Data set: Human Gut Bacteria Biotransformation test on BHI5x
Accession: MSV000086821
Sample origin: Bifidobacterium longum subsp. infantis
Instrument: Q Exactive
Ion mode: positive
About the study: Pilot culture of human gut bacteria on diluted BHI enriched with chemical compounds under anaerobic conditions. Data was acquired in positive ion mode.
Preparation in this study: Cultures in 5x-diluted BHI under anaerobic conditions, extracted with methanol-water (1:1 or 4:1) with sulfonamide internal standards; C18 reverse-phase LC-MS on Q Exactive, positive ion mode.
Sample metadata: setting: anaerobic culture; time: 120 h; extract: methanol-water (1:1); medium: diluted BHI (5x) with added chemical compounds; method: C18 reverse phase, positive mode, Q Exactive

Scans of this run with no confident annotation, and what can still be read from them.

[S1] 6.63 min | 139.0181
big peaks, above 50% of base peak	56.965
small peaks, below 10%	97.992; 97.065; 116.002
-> Likely calcium adduct ion: CaC4H7N2O+. A better scan would help confirm this. (p = 0.90)

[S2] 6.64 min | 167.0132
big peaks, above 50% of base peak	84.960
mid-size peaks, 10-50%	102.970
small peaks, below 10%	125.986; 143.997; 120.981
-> Likely inorganic or metal-containing ion. (p = 0.80)

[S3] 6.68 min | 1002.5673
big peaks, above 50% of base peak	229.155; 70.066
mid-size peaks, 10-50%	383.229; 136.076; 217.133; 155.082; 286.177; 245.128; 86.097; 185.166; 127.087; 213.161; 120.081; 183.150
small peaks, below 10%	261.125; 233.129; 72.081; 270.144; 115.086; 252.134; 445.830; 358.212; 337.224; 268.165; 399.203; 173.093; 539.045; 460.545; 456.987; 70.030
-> Assigned ions: 229.155 C11H21N2O3+, 217.133 C13H17N2O+, 136.076 C8H10NO+, 70.066 C4H8N+. Likely formula C52H75N9O11 ([M+H]+, ion C52H76N9O11+). (p = 0.78)

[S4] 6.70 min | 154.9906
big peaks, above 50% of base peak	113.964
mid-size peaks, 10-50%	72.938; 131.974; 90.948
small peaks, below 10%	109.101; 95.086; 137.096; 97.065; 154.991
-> Likely inorganic or metal-containing ion. (p = 0.80)

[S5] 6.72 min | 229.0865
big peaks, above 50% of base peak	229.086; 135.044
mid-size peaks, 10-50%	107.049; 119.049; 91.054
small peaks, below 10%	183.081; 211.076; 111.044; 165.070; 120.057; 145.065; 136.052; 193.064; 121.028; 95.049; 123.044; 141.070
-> Precursor loses H2O to 211.076, CH2O2 to 183.081. Main product ions: 135.044 C8H7O2+, 119.049 C8H7O+, 107.049 C7H7O+. [M+H]+ of C14H12O3, probably O=C1C=C(C=Cc2ccc(O)cc2)C=C(O)C1. Likely class: Stilbenes. (p = 0.75).
Possible structures for C14H12O3 [M+H]+ (probability): O=C1C=C(C=Cc2ccc(O)cc2)C=C(O)C1: 0.75 | other: 0.25

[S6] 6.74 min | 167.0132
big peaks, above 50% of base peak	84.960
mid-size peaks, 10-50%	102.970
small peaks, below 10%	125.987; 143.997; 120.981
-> Likely inorganic or metal-containing ion. (p = 0.80)

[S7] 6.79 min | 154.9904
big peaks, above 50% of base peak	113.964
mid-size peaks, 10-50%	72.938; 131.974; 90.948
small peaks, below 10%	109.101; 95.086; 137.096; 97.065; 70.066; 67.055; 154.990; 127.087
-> Likely inorganic or metal-containing ion. (p = 0.80)

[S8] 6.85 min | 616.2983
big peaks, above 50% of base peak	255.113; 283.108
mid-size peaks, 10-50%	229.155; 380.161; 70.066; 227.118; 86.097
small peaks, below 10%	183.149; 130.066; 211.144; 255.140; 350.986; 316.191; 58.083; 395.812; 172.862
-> Likely formula C30H41N5O9 ([M+H]+, ion C30H42N5O9+). A better scan would help confirm this. (p = 0.85).
Possible structures for C30H41N5O9 [M+H]+ (probability): CCC(C)C(NC(=O)C1CCCN1C(=O)C(Cc1ccccc1)NC(=O)C(CCC(=O)O)NC(=O)C1CCC(=O)N1)C(=O)O (in silico): 0.10 | CC(C)CC(NC(=O)C1CCCN1C(=O)C(Cc1ccccc1)NC(=O)C(CCC(=O)O)NC(=O)C1CCC(=O)N1)C(=O)O (in silico): 0.07 | other: 0.83

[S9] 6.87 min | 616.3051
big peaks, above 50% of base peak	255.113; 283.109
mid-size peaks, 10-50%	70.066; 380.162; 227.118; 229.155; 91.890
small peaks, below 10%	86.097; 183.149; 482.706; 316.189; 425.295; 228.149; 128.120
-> Small ions: 86.097 C5H12N+, 70.066 C4H8N+.

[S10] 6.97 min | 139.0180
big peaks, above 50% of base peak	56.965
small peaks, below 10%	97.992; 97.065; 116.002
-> Likely calcium adduct ion: CaC4H7N2O+. A better scan would help confirm this. (p = 0.90)

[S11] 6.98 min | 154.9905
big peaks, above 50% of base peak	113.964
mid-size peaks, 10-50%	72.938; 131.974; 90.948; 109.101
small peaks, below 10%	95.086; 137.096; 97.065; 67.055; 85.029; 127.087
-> Likely inorganic or metal-containing ion. (p = 0.80)

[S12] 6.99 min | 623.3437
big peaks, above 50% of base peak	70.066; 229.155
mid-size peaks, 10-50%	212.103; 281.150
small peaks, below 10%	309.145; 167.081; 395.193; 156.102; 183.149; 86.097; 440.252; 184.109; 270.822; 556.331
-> Likely formula C29H46N6O9 ([M+H]+, ion C29H47N6O9+). (p = 0.74)

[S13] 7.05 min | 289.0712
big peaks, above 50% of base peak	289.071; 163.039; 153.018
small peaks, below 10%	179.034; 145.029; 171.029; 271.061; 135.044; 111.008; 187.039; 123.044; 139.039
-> Peaks explained: 271.061 C15H11O5+, 179.034 C9H7O4+, 171.029 C7H7O5+, 163.039 C9H7O3+, 153.018 C7H5O4+, 145.029 C9H5O2+. Likely Eriodictyol, O=C1CC(c2ccc(O)c(O)c2)Oc2cc(O)cc(O)c21 or a close isomer (C15H12O6, [M+H]+). (p = 0.89).
Possible structures for C15H12O6 [M+H]+ (probability): Eriodictyol, O=C1CC(c2ccc(O)c(O)c2)Oc2cc(O)cc(O)c21: 0.47 | 2',3,4,4',6'-pentahydroxychalcone, O=C(C=Cc1ccc(O)c(O)c1)c1c(O)cc(O)cc1O: 0.22 | other: 0.31

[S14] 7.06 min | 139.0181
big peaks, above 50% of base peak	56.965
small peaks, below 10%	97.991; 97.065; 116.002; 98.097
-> Likely calcium adduct ion: CaC4H7N2O+. A better scan would help confirm this. (p = 0.90)

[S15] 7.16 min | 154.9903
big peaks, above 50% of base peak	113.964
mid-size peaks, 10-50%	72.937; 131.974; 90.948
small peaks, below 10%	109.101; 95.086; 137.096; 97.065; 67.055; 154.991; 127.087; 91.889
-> Likely inorganic or metal-containing ion. (p = 0.80)
